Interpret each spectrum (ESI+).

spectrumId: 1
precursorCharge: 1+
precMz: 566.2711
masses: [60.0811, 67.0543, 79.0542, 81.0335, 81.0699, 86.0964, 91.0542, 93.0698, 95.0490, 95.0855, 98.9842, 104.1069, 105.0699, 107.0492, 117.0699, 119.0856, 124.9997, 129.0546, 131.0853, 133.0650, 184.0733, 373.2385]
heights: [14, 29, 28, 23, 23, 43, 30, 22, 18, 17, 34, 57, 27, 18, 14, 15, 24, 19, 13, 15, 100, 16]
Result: Assigned ions: 184.0733 C5H15NO4P+, 104.1069 C5H14NO+, 86.0964 C5H12N+. Best ion formula, uncertain: C25H45NO11P+. Elutes at 2.6 min.
Structure candidates for C25H44NO11P [M+H]+, most likely first: 2-(prostaglandin G2)-glycero-3-phosphoethanolamine, CCCCCC(C=CC1C2CC(OO2)C1CC=CCCCC(=O)OC(CO)COP(=O)(O)OCCN)OO: 0.40 | other: 0.60

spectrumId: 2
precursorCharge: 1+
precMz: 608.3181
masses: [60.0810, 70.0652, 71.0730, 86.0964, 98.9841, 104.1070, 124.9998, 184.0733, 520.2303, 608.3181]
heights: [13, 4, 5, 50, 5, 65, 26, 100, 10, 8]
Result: Best ion formula, uncertain: C28H51NO11P+. Another ion of the same compound would help confirm this. Elutes at 2.6 min.

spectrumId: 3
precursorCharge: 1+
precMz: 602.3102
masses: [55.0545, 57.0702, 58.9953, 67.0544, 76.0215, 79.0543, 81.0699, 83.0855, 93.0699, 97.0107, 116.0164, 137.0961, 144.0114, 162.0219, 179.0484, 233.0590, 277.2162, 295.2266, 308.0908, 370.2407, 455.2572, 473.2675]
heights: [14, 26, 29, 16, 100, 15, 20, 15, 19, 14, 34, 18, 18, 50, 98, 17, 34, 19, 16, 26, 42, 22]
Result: Ion C28H48N3O9S+, likely [M+H]+ of C28H47N3O9S; structure open. Likely class: Carboxylic acids and derivatives. Elutes at 2.6 min.

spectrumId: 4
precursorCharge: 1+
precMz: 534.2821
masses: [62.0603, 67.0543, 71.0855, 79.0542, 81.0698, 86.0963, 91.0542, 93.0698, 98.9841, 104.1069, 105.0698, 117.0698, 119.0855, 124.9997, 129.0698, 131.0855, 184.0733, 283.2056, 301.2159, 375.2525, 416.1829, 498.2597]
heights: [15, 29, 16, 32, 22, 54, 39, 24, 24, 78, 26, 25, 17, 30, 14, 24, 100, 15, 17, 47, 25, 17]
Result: Formula candidates: C25H45NO9P+, score 0.87; C30H41NNaO6+, score 0.10. If right, neutral C25H44NO9P, [M+H]+. If C25H45NO9P+: fragments: 375.2525 C23H35O4+, 184.0733 C5H15NO4P+, 104.1069 C5H14NO+, 91.0542 C7H7+, 86.0963 C5H12N+, 79.0542 C6H7+. Elutes at 2.6 min.

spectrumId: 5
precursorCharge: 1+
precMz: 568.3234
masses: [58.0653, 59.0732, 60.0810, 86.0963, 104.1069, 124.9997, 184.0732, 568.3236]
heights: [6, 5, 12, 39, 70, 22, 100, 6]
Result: A weak lead: PC 18:1;O2, C26H50NO10P, [M+H]+. Elutes at 2.6 min.

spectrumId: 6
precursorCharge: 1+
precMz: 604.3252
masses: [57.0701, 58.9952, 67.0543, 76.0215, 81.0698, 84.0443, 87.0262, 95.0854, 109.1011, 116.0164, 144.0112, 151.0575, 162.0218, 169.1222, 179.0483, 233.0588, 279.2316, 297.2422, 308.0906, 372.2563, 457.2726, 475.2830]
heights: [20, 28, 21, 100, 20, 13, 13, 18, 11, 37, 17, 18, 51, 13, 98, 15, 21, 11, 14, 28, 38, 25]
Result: Ion C28H50N3O9S+, likely [M+H]+ of C28H49N3O9S; structure open. Elutes at 2.6 min.

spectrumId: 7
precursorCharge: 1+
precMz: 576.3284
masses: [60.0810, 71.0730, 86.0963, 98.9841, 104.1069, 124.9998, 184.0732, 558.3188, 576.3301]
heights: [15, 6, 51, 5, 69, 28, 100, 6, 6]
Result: Main product ions: 558.3188 C28H49NO8P+, 184.0732 C5H15NO4P+, 124.9998 C2H6O4P+, 104.1069 C5H14NO+, 86.0963 C5H12N+, 60.0810 C3H10N+. Ion C28H51NO9P+, likely [M+H]+ of C28H50NO9P; structure open. Elutes at 2.6 min.

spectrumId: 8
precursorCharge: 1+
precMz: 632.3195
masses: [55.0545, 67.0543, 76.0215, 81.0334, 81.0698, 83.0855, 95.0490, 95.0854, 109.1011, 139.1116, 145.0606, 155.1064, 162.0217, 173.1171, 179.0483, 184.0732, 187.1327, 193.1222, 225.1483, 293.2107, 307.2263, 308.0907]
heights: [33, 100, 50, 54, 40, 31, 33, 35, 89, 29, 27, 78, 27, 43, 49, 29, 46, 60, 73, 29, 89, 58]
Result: Main product ions: 307.2263 C19H31O3+, 225.1483 C13H21O3+, 193.1222 C12H17O2+, 155.1064 C9H15O2+, 109.1011 C8H13+, 67.0543 C5H7+. Ion C29H50N3O10S+, likely [M+H]+ of C29H49N3O10S; structure open. Elutes at 2.6 min.
Structure candidates for C29H49N3O10S [M+H]+, most likely first: CCCCCC(O)C(C=CC(=O)CCCCCCCC(=O)OC)SCC(NC(=O)CCC(N)C(=O)O)C(=O)NCC(=O)O (in silico): 0.07 | CCC=CCC=CC(SCC(NC(=O)CCC(N)C(=O)O)C(=O)NCC(=O)O)C(O)C(O)CCCCCCCC(=O)OC (in silico): 0.03 | other: 0.90

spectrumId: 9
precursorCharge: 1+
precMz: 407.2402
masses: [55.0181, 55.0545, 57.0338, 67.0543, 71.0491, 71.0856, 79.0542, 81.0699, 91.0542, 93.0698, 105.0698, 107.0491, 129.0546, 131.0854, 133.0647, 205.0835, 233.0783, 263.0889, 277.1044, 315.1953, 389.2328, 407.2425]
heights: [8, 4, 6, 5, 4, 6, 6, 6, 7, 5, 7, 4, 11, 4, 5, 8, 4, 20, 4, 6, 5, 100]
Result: Best ion formula, uncertain: C21H36NaO6+. Another ion of the same compound would help confirm this. Elutes at 2.7 min.

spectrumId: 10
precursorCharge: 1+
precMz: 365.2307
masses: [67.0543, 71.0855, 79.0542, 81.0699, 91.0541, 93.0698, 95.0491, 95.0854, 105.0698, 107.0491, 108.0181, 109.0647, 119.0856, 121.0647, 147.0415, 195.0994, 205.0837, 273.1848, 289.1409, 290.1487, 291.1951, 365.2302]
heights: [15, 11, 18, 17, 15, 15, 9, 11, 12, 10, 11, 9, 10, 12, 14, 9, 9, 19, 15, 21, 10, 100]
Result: Best ion formula, uncertain: C21H33O5+. This scan alone may not settle the call. Elutes at 2.7 min.

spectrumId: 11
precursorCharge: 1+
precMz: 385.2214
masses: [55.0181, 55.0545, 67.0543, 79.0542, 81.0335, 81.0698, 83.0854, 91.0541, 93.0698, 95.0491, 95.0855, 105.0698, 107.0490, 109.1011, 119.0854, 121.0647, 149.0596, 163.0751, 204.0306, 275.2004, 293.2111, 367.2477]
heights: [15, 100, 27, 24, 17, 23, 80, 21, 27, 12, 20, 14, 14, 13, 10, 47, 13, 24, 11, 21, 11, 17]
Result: Best ion formula, uncertain: C20H33O7+. Elutes at 2.7 min.

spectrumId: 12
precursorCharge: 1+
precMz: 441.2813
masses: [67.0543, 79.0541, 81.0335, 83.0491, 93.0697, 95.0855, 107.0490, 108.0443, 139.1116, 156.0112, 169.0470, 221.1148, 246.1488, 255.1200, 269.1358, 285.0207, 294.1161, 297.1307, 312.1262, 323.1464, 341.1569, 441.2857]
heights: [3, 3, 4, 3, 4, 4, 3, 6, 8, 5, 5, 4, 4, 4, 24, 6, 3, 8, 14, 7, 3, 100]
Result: Low-mass fragments fit 139.1116 C9H15O+, 108.0443 C6H6NO+, 95.0855 C7H11+. Elutes at 2.7 min.

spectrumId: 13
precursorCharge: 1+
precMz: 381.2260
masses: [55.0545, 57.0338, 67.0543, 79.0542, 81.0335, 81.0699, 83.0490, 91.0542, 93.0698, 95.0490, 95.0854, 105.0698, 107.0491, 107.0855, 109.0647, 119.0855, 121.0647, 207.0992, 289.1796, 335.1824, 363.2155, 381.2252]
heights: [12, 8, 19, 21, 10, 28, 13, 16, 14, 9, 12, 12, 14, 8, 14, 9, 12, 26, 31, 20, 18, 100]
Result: Best ion formula, uncertain: C21H33O6+. Elutes at 2.7 min.

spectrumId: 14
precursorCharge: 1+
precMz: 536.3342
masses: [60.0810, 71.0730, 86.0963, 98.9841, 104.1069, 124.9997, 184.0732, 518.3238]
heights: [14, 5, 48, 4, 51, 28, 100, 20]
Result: A weak lead: LPC 18:2;O, C26H50NO8P, [M+H]+. Elutes at 2.7 min.

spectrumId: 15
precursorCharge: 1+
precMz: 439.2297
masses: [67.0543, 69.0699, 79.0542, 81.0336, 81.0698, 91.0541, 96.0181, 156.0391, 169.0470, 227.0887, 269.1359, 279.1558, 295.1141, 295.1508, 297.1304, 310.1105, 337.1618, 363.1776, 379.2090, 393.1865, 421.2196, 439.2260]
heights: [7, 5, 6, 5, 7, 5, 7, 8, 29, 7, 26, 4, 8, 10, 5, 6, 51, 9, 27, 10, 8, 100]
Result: Formula candidates: C21H36NaO8+, score 0.63. If right, neutral C21H36O8, [M+Na]+. If C21H36NaO8+: main product ions: 379.2090 C19H32NaO6+, 363.1776 C18H28NaO6+, 337.1618 C16H26NaO6+, 295.1508 C14H24NaO5+, 269.1359 C12H22NaO5+, 169.0470 C6H10NaO4+. Neutral losses: H2O to 421.2196, C2H4O2 to 379.2090. Elutes at 2.7 min.

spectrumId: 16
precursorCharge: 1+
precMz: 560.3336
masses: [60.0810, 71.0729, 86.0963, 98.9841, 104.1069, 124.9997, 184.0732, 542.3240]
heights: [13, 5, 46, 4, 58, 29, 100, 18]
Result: Main product ions: 184.0732 C5H15NO4P+, 124.9997 C2H6O4P+, 104.1069 C5H14NO+, 86.0963 C5H12N+. Ion C28H51NO8P+, likely [M+H]+ of C28H50NO8P; structure open. Likely class: Glycerophospholipids. Elutes at 2.7 min.

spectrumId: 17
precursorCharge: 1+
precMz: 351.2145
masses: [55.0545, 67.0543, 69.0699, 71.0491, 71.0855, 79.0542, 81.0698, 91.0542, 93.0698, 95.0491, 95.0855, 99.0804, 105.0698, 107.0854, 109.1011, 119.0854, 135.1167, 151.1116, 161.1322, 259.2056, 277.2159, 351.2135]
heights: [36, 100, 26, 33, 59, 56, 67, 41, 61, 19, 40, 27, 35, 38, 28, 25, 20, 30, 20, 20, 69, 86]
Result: Best ion formula, uncertain: C18H32NaO5+. Another ion of the same compound would help confirm this. Elutes at 2.7 min.

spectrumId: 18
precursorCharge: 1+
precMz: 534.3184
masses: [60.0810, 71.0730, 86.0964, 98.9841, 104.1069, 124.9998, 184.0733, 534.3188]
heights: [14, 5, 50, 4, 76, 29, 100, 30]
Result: Likely the lipid PC 18:2 (C26H48NO8P, [M+H]+). Elutes at 2.7 min.

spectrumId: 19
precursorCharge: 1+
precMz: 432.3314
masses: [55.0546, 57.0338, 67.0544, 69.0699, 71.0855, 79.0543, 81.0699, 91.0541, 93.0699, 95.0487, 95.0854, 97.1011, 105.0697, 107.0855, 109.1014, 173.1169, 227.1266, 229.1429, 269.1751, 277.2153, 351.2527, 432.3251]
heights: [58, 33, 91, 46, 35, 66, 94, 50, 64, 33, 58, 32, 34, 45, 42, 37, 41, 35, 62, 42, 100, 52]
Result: Best ion formula, uncertain: C23H46NO6+. Another ion of the same compound would help confirm this. Elutes at 2.8 min.

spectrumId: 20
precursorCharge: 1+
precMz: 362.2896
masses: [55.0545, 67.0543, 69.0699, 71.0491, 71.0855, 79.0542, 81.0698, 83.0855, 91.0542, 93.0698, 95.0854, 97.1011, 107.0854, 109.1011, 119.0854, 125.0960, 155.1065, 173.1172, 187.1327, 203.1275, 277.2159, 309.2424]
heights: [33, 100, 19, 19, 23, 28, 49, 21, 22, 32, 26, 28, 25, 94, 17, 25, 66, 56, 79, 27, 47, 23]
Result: Peaks explained: 109.1011 C8H13+, 67.0543 C5H7+. Ion C19H40NO5+, likely [M+NH4]+ of C19H36O5; structure open. Likely class: Fatty Acyls. Elutes at 2.8 min.

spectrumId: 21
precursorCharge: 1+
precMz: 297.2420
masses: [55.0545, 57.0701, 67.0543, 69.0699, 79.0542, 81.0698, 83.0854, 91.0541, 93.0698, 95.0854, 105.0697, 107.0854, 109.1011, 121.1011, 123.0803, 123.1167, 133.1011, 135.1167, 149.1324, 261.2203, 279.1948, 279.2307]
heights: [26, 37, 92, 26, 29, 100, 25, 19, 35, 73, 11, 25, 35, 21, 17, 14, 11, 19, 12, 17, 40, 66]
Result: A weak lead: FA 18:1;O2, C18H34O4, [M+H-H2O]+. Elutes at 2.8 min.

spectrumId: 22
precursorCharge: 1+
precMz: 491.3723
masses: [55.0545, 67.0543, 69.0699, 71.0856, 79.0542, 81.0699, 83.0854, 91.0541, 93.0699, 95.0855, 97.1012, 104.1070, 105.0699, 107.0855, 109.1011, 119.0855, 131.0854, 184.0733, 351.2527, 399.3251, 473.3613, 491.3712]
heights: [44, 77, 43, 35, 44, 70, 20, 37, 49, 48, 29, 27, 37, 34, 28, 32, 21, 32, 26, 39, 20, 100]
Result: Neutral losses: H2O to 473.3613. Low-mass fragments fit 93.0699 C7H9+, 81.0699 C6H9+, 67.0543 C5H7+. Elutes at 2.8 min.

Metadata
Sample origin: Mus musculus
MS platform: Q Exactive
Preparation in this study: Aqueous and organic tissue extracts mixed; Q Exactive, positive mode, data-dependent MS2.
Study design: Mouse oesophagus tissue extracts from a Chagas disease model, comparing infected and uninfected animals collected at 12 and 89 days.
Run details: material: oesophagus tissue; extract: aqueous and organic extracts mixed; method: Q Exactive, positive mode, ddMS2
Title: Mice GIMap Oesophagus Positive
Accession: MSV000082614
